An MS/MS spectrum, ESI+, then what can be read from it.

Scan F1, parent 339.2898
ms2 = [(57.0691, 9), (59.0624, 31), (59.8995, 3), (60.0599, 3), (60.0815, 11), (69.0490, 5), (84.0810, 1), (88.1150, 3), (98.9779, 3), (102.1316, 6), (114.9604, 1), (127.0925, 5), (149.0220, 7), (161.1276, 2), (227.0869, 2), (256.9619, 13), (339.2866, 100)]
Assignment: Small ions: 60.0815 C3H10N+, 57.0691 C4H9+. It comes off at 514 s.

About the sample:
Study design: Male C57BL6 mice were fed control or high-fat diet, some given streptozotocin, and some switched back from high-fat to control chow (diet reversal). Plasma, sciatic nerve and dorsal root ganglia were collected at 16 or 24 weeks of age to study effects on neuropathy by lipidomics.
Run type: pooled QC
Title: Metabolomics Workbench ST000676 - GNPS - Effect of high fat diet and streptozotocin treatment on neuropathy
